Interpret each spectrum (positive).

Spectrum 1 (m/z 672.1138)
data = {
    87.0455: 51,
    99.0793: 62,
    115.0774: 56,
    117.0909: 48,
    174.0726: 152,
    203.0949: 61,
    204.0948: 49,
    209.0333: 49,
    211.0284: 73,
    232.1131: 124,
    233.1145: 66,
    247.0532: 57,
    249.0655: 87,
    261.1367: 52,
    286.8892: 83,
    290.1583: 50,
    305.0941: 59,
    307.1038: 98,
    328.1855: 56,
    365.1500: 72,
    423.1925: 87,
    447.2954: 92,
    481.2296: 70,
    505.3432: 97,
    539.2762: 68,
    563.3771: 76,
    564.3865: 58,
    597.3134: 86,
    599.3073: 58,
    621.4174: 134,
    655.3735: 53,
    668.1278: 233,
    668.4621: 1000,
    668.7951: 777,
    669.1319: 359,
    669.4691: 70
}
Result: Low-mass fragments fit 115.0774 C6H11O2+, 87.0455 C4H7O2+. Retention time: 671 s.

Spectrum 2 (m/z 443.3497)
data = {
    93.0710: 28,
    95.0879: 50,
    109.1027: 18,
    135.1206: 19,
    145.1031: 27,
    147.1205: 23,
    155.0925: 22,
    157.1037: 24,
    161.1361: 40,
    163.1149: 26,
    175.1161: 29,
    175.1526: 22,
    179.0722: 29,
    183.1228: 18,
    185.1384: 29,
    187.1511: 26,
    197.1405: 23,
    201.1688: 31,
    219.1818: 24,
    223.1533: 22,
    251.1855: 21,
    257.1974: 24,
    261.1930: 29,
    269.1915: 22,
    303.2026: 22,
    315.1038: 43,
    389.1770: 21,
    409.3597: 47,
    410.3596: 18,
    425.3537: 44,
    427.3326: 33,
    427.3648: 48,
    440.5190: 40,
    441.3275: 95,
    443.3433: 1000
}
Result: Neutral losses: H2S to 409.3597. Low-mass fragments fit 109.1027 C8H13+, 93.0710 C7H9+. Retention time: 482 s.

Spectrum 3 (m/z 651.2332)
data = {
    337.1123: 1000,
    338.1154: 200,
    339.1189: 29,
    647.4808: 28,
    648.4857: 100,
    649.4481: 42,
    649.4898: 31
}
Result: Ranked ion formulas (unconfirmed): C31H39O15+, score 0.12. Retention time: 471 s.

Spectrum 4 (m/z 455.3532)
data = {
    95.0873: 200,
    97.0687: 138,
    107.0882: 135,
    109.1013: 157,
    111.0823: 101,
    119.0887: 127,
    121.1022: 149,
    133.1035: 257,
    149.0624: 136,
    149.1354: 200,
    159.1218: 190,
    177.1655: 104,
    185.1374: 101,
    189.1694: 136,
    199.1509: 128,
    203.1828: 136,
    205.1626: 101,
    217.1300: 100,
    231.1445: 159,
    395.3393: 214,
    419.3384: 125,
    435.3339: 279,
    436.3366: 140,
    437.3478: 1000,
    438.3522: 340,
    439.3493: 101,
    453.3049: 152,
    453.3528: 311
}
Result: Low-mass fragments fit 121.1022 C9H13+, 111.0823 C7H11O+, 95.0873 C7H11+. Retention time: 508 s.

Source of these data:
Species: Homo sapiens
Mass spectrometer: maXis
Preparation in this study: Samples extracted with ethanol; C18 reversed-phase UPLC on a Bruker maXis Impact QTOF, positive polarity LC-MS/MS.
Method: C18 RP-UPLC maXis Impact positive mode
Material: oral cavity swab
Clinical group: healthy late preterm infant
Keywords: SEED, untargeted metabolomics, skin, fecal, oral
